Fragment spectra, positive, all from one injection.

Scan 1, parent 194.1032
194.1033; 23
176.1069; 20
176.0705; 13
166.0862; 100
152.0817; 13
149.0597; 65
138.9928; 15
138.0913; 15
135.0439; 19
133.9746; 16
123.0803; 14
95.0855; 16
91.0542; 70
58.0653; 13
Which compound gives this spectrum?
Ion formula probably C8H12N5O+. The call may need more than this one scan. Confidence 0.53. tR 4.2 min.
Peaks: 58.0653: C3H8N+ | 152.0817: C7H10N3O+ loss of CH2N2 | 194.1033: C8H12N5O+ precursor

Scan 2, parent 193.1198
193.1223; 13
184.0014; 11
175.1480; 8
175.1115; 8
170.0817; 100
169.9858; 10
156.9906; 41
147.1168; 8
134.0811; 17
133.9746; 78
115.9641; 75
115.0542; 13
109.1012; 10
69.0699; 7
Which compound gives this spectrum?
Ion formula probably C12H17O2+. Some main peaks are unassigned, so the spectrum may be mixed. tR 6.6 min.

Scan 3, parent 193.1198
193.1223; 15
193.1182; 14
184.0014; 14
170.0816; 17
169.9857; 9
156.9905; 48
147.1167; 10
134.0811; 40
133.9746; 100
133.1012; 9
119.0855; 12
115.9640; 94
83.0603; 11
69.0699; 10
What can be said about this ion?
Ion formula probably C12H17O2+. Some main peaks are unassigned, so the spectrum may be mixed. tR 5.6 min.

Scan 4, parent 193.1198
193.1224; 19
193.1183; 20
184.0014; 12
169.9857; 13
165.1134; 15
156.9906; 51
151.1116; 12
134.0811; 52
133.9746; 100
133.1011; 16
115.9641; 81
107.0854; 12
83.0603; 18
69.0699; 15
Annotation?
Ion formula probably C12H17O2+. tR 4.9 min.

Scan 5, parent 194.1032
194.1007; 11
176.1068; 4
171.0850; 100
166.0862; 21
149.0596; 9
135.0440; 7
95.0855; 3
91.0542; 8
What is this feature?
Ion formula probably C8H12N5O+. The call may need more than this one scan. tR 5.8 min.

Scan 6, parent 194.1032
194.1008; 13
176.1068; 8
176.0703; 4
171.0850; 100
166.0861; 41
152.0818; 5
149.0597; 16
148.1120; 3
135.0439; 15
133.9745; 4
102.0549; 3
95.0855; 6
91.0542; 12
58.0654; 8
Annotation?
Ion formula probably C8H12N5O+. The call may need more than this one scan. tR 5.6 min.

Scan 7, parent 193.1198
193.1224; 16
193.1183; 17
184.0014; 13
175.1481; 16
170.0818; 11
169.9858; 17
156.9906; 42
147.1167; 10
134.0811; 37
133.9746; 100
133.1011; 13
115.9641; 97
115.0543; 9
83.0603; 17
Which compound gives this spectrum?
Ion formula probably C12H17O2+. Some main peaks are unassigned, so the spectrum may be mixed. tR 5.5 min.

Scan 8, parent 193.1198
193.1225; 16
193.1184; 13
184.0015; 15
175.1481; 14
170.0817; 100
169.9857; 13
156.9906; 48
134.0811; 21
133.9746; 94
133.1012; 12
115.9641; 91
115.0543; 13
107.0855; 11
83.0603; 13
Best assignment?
Ion formula probably C12H17O2+. Some main peaks are unassigned, so the spectrum may be mixed. tR 6.1 min.

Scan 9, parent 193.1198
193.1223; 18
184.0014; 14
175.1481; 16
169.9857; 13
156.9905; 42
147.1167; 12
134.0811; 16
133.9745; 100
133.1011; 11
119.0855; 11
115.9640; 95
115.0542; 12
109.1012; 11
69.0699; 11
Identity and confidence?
Ion formula probably C12H17O2+. Some main peaks are unassigned, so the spectrum may be mixed. tR 4.1 min.

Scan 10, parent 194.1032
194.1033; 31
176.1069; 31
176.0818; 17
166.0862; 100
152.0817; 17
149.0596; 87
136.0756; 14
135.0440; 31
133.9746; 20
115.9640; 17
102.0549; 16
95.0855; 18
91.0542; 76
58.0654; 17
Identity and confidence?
Ion formula probably C8H12N5O+. The call may need more than this one scan. Confidence 0.57. tR 3.9 min.
Peaks: 58.0654: C3H8N+ | 152.0817: C7H10N3O+ loss of CH2N2 | 194.1033: C8H12N5O+ precursor

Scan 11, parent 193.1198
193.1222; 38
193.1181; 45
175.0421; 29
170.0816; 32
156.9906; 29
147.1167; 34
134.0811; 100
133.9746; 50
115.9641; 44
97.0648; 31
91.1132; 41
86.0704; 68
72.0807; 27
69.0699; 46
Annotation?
Ion formula probably C10H18NaO2+. A better scan would help confirm this. tR 7.1 min.

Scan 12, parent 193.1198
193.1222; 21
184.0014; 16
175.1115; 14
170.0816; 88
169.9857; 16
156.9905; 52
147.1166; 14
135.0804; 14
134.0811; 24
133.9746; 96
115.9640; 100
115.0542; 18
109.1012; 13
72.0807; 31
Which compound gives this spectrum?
Ion formula probably C12H17O2+. Some main peaks are unassigned, so the spectrum may be mixed. tR 6.9 min.

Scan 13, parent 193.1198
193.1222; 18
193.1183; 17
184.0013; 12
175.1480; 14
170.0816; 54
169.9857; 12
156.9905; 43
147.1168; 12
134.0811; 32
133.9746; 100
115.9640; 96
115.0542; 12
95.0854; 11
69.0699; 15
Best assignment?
Ion formula probably C12H17O2+. Some main peaks are unassigned, so the spectrum may be mixed. tR 5.9 min.

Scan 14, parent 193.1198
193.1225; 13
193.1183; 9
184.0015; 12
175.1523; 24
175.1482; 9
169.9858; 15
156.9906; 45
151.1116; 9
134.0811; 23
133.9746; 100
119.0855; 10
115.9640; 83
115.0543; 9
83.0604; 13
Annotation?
Ion formula probably C12H17O2+. Some main peaks are unassigned, so the spectrum may be mixed. tR 3.9 min.

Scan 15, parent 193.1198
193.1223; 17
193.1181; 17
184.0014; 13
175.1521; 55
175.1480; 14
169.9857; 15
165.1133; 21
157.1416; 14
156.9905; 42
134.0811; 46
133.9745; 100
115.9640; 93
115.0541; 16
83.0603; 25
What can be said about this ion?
Ion formula probably C12H17O2+. Some main peaks are unassigned, so the spectrum may be mixed. tR 3.6 min.

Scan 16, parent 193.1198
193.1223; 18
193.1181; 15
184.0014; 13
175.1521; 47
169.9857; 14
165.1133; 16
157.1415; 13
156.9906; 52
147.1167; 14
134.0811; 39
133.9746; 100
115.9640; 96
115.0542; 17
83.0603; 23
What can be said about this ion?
Ion formula probably C12H17O2+. tR 3.8 min.

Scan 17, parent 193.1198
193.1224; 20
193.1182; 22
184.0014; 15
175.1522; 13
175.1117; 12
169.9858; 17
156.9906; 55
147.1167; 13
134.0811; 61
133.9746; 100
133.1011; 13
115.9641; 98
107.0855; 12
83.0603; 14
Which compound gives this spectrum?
Ion formula probably C12H17O2+. tR 4.4 min.

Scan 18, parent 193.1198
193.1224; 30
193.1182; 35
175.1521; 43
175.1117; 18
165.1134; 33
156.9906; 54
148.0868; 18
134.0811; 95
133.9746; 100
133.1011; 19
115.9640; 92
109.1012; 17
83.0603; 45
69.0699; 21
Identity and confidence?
Ion formula probably C12H17O2+. tR 3.5 min.

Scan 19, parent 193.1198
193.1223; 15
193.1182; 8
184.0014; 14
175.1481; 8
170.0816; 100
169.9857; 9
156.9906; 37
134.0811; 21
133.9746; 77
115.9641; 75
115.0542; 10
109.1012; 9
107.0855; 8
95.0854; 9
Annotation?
Ion formula probably C12H17O2+. Some main peaks are unassigned, so the spectrum may be mixed. tR 6.3 min.

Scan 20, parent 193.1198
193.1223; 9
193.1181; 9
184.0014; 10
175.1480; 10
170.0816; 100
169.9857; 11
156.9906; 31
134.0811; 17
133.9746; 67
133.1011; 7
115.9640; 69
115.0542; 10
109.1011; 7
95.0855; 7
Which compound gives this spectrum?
Ion formula probably C12H17O2+. Some main peaks are unassigned, so the spectrum may be mixed. tR 6.5 min.

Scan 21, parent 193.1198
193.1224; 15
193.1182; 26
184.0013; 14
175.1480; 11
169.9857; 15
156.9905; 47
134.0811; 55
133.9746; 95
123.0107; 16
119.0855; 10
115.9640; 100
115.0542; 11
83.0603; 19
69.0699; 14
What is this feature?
Ion formula probably C12H17O2+. Some main peaks are unassigned, so the spectrum may be mixed. tR 4.6 min.

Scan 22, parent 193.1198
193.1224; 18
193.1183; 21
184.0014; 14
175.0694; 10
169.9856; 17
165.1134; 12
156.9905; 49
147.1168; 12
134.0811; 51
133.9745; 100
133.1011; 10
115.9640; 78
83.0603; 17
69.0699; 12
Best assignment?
Ion formula probably C12H17O2+. Some main peaks are unassigned, so the spectrum may be mixed. tR 5.1 min.

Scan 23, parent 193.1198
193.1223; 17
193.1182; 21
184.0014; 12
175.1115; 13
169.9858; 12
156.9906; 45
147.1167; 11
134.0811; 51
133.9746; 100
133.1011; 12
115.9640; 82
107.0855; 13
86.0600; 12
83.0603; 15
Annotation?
Ion formula probably C12H17O2+. Some main peaks are unassigned, so the spectrum may be mixed. tR 5.0 min.

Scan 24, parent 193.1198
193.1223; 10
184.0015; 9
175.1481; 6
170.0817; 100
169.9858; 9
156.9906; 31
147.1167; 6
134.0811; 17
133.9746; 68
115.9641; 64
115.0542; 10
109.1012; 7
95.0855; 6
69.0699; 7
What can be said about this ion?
Ion formula probably C12H17O2+. Some main peaks are unassigned, so the spectrum may be mixed. tR 6.4 min.

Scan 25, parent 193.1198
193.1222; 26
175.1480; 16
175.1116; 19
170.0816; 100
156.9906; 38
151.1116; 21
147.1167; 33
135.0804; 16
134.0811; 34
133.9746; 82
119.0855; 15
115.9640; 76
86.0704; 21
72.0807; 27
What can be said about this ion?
Ion formula probably C12H17O2+. tR 7.0 min.

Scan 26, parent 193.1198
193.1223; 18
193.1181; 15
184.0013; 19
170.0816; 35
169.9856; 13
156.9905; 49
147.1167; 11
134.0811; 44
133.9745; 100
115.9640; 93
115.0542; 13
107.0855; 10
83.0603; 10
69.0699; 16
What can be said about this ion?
Ion formula probably C12H17O2+. Some main peaks are unassigned, so the spectrum may be mixed. tR 5.8 min.

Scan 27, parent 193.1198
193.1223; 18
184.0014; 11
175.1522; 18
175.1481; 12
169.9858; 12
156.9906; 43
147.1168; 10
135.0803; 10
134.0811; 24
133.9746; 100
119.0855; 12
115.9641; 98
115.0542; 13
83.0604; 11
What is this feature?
Ion formula probably C12H17O2+. Some main peaks are unassigned, so the spectrum may be mixed. tR 4.0 min.

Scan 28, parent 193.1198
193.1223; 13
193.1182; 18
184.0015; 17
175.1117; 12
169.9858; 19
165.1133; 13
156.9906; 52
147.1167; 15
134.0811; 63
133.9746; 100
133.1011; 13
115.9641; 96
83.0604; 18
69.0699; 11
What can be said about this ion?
Ion formula probably C12H17O2+. tR 4.5 min.

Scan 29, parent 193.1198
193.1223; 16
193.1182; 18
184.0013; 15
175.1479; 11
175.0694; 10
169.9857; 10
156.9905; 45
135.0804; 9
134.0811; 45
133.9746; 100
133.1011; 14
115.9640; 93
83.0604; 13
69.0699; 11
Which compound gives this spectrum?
Ion formula probably C12H17O2+. Some main peaks are unassigned, so the spectrum may be mixed. tR 5.4 min.

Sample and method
Organisms in the study include: Mus musculus, Saccharomyces cerevisiae
Instrument: Q Exactive Plus
Preparation in this study: Q Exactive Plus LC-MS, positive mode full-scan MS1.
Method: positive mode
Study: Raw data files for NetID manuscript
